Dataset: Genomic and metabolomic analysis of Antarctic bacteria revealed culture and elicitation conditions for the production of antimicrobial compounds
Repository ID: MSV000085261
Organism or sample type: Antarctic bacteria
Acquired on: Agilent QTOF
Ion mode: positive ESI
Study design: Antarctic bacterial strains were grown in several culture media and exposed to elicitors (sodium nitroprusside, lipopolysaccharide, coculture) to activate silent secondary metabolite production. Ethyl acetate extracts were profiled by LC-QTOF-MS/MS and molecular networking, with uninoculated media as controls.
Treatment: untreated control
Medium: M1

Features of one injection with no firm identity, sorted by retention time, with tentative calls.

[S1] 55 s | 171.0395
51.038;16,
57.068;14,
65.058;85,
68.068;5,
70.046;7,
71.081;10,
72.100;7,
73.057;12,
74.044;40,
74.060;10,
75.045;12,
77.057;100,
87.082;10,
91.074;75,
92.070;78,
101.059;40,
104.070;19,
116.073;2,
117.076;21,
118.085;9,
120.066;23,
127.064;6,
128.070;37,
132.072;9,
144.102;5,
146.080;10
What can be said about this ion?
Best ion formula, uncertain: C9H8NaO2+. This ion alone may not settle the call. Much of the strong signal is not assigned to this ion.

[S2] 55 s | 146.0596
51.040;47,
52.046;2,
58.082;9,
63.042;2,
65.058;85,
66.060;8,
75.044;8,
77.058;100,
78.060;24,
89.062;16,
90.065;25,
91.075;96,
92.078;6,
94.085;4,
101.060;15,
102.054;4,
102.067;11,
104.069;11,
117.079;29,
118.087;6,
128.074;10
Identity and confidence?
The ion is C9H8NO+. A better scan would help confirm this. Much of the strong signal is not assigned to this ion.

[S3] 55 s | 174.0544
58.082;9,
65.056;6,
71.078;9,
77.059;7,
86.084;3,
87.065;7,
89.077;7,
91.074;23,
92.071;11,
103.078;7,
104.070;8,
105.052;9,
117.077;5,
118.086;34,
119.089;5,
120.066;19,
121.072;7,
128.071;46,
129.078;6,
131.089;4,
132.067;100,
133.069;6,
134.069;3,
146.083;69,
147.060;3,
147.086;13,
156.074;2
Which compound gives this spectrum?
The ion is C10H8NO2+. A better scan would help confirm this. Much of the strong signal is not assigned to this ion.

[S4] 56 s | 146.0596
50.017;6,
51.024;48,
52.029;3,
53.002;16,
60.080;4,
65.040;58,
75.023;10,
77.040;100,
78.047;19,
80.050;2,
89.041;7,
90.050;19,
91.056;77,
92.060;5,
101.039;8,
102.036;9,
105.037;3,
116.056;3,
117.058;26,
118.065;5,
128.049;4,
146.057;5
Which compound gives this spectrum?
The ion is C9H8NO+. A better scan would help confirm this.

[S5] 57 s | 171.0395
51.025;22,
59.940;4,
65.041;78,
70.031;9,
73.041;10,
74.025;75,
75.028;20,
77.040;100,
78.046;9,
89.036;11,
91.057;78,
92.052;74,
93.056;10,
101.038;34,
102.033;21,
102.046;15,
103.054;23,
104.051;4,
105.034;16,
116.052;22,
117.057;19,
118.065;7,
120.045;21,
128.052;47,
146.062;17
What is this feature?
Best ion formula, uncertain: C9H8NaO2+. This ion alone may not settle the call. Much of the strong signal is not assigned to this ion.

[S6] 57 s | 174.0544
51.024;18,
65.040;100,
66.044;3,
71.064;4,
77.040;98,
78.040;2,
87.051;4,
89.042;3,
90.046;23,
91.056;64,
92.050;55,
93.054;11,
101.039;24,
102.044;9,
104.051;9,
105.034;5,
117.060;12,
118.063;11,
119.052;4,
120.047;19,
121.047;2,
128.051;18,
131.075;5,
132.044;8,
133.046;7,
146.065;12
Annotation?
C10H8NO2+; most likely C10H7NO2 as [M+H]+. No structure assigned. Much of the strong signal is not assigned to this ion.

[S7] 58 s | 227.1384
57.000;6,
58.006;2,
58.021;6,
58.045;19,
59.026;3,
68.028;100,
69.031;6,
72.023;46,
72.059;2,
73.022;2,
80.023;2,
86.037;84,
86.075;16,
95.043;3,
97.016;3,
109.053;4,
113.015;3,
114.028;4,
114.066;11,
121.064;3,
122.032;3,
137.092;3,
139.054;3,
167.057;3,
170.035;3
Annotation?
The ion is C11H19N2O3+. A better scan would help confirm this. Much of the strong signal is not assigned to this ion.

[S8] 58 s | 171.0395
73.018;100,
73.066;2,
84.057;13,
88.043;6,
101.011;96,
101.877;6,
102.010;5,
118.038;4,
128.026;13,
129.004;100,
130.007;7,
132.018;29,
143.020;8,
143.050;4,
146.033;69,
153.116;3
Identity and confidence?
Best ion formula, uncertain: C9H8NaO2+. This ion alone may not settle the call. Much of the strong signal is not assigned to this ion.

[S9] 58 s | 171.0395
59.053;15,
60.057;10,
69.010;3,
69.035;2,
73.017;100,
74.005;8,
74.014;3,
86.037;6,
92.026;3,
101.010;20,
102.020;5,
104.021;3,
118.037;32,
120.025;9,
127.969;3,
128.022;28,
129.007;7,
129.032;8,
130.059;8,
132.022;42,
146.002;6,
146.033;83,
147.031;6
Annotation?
Best ion formula, uncertain: C9H8NaO2+. This ion alone may not settle the call. Much of the strong signal is not assigned to this ion.

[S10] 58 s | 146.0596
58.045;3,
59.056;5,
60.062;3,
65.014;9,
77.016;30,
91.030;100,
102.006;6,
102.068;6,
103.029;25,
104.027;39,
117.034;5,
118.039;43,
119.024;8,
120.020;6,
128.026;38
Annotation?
Best ion formula, uncertain: C9H8NO+.

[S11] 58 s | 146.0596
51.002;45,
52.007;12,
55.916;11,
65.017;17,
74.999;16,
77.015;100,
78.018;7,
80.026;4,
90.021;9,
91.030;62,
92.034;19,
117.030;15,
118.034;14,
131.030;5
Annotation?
Best ion formula, uncertain: C9H8NO+. Much of the strong signal is not assigned to this ion.

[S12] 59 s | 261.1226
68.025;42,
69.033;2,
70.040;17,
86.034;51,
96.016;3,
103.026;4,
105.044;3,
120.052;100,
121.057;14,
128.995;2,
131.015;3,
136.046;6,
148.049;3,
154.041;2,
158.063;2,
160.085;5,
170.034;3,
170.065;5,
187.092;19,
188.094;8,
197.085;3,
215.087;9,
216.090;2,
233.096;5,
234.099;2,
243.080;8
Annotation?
C14H17N2O3+; most likely C14H16N2O3 as [M+H]+. No structure assigned. A better scan would help confirm this.

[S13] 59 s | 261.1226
51.001;3,
54.021;3,
58.041;6,
67.029;5 [C3H3N2+],
68.025;100,
69.032;21,
70.041;11,
77.014;3,
86.034;52,
91.029;16 [C5H3N2+],
92.019;3,
98.019;4,
98.030;5,
103.027;36,
105.041;3,
107.022;9 [C5H3N2O+],
109.959;3,
111.995;3,
114.023;4,
115.024;4,
119.041;4,
120.052;76,
121.054;12,
124.031;3,
126.015;5,
130.043;4,
131.055;3,
144.029;4,
151.028;4,
153.039;4,
160.080;6,
168.052;7,
169.028;5,
170.039;7,
185.825;5,
203.054;4
Annotation?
Tentatively cyclo(tyrosyl-prolyl), O=C1NC(Cc2ccc(O)cc2)C(=O)N2CCCC12 or a related isomer (C14H16N2O3, [M+H]+). Class: Carboxylic acids and derivatives. A better scan would help confirm this.
Structure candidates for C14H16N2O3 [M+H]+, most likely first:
  cyclo(tyrosyl-prolyl), O=C1NC(Cc2ccc(O)cc2)C(=O)N2CCCC12 (0.53)
  not listed (0.47)

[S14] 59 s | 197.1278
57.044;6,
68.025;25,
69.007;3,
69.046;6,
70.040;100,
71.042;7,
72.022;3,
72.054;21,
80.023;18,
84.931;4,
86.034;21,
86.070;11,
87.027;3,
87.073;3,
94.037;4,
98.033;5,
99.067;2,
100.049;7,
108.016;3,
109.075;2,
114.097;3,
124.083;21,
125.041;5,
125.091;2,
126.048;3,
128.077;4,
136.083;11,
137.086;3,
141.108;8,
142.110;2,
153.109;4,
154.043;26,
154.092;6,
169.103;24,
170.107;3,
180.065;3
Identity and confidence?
The ion is C10H17N2O2+. A better scan would help confirm this. Much of the strong signal is not assigned to this ion.

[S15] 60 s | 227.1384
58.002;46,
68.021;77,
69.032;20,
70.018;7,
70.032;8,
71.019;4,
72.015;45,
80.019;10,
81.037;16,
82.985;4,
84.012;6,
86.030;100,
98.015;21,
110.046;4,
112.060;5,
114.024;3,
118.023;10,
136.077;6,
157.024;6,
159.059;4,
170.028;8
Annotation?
Best ion formula, uncertain: C11H19N2O3+. A better scan would help confirm this. Much of the strong signal is not assigned to this ion.

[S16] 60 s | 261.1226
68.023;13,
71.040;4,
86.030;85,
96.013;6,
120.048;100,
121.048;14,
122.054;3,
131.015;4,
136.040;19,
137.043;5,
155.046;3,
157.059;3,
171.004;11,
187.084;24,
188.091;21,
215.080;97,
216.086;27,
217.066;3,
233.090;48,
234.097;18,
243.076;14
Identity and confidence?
The ion is C14H17N2O3+.
